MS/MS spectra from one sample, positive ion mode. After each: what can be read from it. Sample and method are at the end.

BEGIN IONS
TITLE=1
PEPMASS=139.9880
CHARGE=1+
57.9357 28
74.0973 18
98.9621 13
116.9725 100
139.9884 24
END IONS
Likely inorganic or metal-containing ion. This scan alone may not settle the call. Observed at 2.8 min.

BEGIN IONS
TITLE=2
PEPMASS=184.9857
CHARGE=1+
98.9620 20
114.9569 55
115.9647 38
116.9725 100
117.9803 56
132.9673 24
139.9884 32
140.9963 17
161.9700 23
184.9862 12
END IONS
Likely inorganic or metal-containing ion. Observed at 2.9 min.

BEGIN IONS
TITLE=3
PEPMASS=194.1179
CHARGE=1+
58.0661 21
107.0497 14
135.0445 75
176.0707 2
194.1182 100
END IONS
Fragments: 135.0445 C8H7O2+, 107.0497 C7H7O+, 58.0661 C3H8N+. C11H16NO2+; most likely C11H16NO2 as [M]+. No structure assigned. Observed at 2.9 min.
Possible structures for C11H16NO2 [M]+ (probability): (4-carboxyphenyl)methyl-trimethylazanium, C[N+](C)(C)Cc1ccc(C(=O)O)cc1, p=57%; (3-carboxyphenyl)methyl-trimethylazanium, C[N+](C)(C)Cc1cccc(C(=O)O)c1, p=6%; none of these, p=37%

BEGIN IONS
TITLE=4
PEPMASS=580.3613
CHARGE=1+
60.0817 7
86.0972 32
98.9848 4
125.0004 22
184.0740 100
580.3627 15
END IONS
C28H55NO9P+; most likely C28H54NO9P as [M+H]+. No structure assigned. Observed at 2.9 min.

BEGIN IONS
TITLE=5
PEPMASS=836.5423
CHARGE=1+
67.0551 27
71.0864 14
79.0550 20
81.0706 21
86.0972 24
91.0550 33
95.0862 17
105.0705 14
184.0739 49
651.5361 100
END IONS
Main product ions: 184.0739 C5H15NO4P+, 91.0550 C7H7+, 86.0972 C5H12N+, 81.0706 C6H9+, 79.0550 C6H7+, 67.0551 C5H7+. Composition C46H79NO10P+; not identified further. Observed at 2.9 min.

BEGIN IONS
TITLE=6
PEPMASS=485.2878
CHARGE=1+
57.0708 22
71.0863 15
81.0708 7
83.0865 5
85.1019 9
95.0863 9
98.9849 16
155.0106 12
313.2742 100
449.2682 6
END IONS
Fragments: 98.9849 H4O4P+, 57.0708 C4H9+. Composition C22H46O9P+; not identified further. Observed at 3.0 min.

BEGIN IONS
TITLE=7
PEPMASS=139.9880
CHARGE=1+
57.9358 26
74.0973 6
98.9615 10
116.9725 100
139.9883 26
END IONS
Likely inorganic or metal-containing ion. This scan alone may not settle the call. Observed at 3.0 min.

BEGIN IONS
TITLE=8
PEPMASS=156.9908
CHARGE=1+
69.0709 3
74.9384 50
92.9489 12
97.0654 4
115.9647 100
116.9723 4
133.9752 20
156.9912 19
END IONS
Likely inorganic or metal-containing ion. Observed at 3.0 min.

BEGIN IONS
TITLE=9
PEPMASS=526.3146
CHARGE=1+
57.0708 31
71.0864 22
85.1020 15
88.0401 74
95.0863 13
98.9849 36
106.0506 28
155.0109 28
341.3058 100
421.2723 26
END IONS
Main product ions: 98.9849 H4O4P+, 88.0401 C3H6NO2+, 57.0708 C4H9+. Composition C24H49NO9P+; not identified further. Observed at 3.1 min.

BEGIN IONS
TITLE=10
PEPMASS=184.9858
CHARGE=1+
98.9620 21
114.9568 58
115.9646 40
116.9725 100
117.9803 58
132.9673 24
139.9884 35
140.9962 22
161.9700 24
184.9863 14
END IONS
Likely inorganic or metal-containing ion. Observed at 3.1 min.

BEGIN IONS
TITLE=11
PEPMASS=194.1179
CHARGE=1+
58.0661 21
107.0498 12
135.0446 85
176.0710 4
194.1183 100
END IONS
Assigned ions: 135.0446 C8H7O2+, 107.0498 C7H7O+, 58.0661 C3H8N+. C11H16NO2+; most likely C11H16NO2 as [M]+. No structure assigned. Observed at 3.1 min.
Possible structures for C11H16NO2 [M]+ (probability): (4-carboxyphenyl)methyl-trimethylazanium, C[N+](C)(C)Cc1ccc(C(=O)O)cc1, p=57%; (3-carboxyphenyl)methyl-trimethylazanium, C[N+](C)(C)Cc1cccc(C(=O)O)c1, p=6%; none of these, p=37%

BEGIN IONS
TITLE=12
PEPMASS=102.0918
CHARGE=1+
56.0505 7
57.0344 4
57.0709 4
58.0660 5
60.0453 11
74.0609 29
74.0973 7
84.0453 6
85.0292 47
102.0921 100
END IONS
Main product ions: 74.0973 C4H12N+, 74.0609 C3H8NO+, 60.0453 C2H6NO+, 56.0505 C3H6N+. Tentative composition C5H12NO+. Observed at 3.2 min.

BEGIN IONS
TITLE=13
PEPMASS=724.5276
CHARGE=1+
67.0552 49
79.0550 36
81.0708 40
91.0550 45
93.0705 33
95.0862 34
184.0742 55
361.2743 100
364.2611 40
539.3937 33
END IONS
Peaks explained: 184.0742 C5H15NO4P+, 67.0552 C5H7+. Composition C41H75NO7P+; not identified further. Observed at 3.2 min.

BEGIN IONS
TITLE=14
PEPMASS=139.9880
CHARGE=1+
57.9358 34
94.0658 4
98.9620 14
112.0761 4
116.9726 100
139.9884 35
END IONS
Likely inorganic or metal-containing ion. Observed at 3.2 min.

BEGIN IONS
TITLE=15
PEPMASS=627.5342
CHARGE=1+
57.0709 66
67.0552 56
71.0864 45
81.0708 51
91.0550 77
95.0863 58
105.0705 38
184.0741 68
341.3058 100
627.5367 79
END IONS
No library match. No confident formula. Fragments with one fitting formula: 95.0863 C7H11+, 91.0550 C7H7+, 67.0552 C5H7+. Often a marker: 91.0550 (benzyl or tropylium); isomers are possible. Observed at 3.2 min.

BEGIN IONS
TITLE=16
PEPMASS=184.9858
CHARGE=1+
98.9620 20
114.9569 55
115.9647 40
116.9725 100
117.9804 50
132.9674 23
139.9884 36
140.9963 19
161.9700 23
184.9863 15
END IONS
Likely inorganic or metal-containing ion. Observed at 3.3 min.

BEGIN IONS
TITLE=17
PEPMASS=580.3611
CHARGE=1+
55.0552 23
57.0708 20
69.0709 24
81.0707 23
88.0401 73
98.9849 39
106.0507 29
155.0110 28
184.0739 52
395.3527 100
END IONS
Fragments: 184.0739 C5H15NO4P+, 106.0507 C3H8NO3+, 98.9849 H4O4P+, 88.0401 C3H6NO2+. Composition C28H55NO9P+; not identified further. Observed at 3.3 min.

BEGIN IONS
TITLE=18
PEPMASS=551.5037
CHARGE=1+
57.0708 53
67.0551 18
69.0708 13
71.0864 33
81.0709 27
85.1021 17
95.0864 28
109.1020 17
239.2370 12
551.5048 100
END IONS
Assigned ions: 71.0864 C5H11+, 57.0708 C4H9+. Tentative composition C35H67O4+. Observed at 3.3 min.

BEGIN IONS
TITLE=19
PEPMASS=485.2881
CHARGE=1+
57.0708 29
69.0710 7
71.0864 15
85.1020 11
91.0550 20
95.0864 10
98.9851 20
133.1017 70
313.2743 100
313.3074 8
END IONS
Main product ions: 133.1017 C10H13+, 98.9851 H4O4P+, 91.0550 C7H7+, 57.0708 C4H9+. Composition C22H46O9P+; not identified further. Class: Glycerophospholipids. Observed at 3.4 min.

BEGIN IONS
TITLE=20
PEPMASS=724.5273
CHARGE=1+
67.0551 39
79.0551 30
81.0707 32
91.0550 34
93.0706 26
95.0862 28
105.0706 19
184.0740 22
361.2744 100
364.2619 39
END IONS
Main product ions: 91.0550 C7H7+, 81.0707 C6H9+, 79.0551 C6H7+, 67.0551 C5H7+. Composition C41H75NO7P+; not identified further. Class: Glycerophospholipids. Observed at 3.4 min.

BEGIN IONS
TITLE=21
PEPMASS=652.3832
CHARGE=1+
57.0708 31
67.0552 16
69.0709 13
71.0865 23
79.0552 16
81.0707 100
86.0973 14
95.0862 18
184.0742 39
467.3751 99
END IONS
Fragments: 467.3751 C28H51O5+, 81.0707 C6H9+. Tentatively the lipid PS 25:1;O (C31H58NO11P, [M+H]+). Observed at 3.4 min.

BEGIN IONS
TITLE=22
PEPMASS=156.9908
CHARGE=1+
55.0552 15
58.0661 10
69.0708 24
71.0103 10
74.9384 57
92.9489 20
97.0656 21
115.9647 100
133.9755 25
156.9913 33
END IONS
Likely inorganic or metal-containing ion. Observed at 3.4 min.

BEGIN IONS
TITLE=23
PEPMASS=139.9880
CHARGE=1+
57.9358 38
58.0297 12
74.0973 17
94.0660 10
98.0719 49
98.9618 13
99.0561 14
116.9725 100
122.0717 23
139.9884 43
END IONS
Likely inorganic or metal-containing ion. This scan alone may not settle the call. Observed at 3.4 min.

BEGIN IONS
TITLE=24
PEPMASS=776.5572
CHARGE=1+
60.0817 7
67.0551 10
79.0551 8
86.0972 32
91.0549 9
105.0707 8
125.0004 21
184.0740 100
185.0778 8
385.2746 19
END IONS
Fragment formulas: 184.0740 C5H15NO4P+, 86.0972 C5H12N+. Tentative composition C45H79NO7P+. Class: Glycerophospholipids. Observed at 3.4 min.

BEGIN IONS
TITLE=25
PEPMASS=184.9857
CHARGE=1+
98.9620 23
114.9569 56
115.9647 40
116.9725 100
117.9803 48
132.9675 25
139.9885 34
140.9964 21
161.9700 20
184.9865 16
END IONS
Likely inorganic or metal-containing ion. Observed at 3.5 min.

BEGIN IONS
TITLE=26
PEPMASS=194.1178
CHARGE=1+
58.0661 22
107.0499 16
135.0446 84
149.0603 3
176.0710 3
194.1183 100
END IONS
Fragments: 135.0446 C8H7O2+, 107.0499 C7H7O+, 58.0661 C3H8N+. C11H16NO2+; most likely C11H16NO2 as [M]+. No structure assigned. Observed at 3.5 min.
Possible structures for C11H16NO2 [M]+ (probability): (4-carboxyphenyl)methyl-trimethylazanium, C[N+](C)(C)Cc1ccc(C(=O)O)cc1, p=57%; (3-carboxyphenyl)methyl-trimethylazanium, C[N+](C)(C)Cc1cccc(C(=O)O)c1, p=6%; none of these, p=37%

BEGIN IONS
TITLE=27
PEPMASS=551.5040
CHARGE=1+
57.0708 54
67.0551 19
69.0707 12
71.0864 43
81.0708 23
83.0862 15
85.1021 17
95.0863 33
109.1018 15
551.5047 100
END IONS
Main product ions: 95.0863 C7H11+, 81.0708 C6H9+, 71.0864 C5H11+, 57.0708 C4H9+. Tentative composition C35H67O4+. Observed at 3.5 min.

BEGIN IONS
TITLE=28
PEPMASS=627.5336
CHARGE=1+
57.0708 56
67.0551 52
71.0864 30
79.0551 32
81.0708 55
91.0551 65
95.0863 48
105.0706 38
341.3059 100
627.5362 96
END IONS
Assigned ions: 341.3059 C21H41O3+, 91.0551 C7H7+, 57.0708 C4H9+. Tentative composition C41H71O4+. Observed at 3.5 min.

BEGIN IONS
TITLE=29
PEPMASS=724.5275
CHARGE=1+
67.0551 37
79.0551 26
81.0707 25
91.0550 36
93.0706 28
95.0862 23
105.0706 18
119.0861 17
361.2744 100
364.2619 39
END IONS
Main product ions: 95.0862 C7H11+, 93.0706 C7H9+, 91.0550 C7H7+, 81.0707 C6H9+, 79.0551 C6H7+, 67.0551 C5H7+. Composition C41H75NO7P+; not identified further. Observed at 3.6 min.

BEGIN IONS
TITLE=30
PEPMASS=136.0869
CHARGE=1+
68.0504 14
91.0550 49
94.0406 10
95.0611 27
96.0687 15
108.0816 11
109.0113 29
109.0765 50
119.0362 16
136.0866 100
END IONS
Composition C7H10N3+; not identified further. Observed at 3.6 min.

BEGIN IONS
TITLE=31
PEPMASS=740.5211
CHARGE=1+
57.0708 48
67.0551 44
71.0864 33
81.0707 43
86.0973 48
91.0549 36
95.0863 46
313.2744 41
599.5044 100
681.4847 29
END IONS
Tentative composition C41H75NO8P+. Observed at 3.6 min.

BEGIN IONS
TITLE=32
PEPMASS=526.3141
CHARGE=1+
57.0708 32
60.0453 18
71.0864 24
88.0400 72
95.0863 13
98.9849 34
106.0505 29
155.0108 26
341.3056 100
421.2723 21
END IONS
Peaks explained: 98.9849 H4O4P+, 88.0400 C3H6NO2+, 57.0708 C4H9+. Composition C24H49NO9P+; not identified further. Class: Glycerophospholipids. Observed at 3.6 min.

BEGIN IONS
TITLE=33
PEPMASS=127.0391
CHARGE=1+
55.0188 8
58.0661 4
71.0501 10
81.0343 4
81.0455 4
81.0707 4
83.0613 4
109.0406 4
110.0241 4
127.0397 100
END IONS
Peaks explained: 81.0343 C5H5O+, 71.0501 C4H7O+, 55.0188 C3H3O+. Composition C6H7O3+; not identified further. Observed at 3.6 min.

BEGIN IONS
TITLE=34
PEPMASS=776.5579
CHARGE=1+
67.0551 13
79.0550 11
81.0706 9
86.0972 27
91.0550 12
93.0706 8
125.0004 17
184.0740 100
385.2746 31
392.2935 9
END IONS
Assigned ions: 385.2746 C18H42O6P+, 184.0740 C5H15NO4P+, 86.0972 C5H12N+. Tentative composition C45H79NO7P+. Class: Glycerophospholipids. Observed at 3.6 min.

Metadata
MS platform: Q Exactive Plus
Method: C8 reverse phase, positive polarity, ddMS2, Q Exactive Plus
Run type: blank
Title: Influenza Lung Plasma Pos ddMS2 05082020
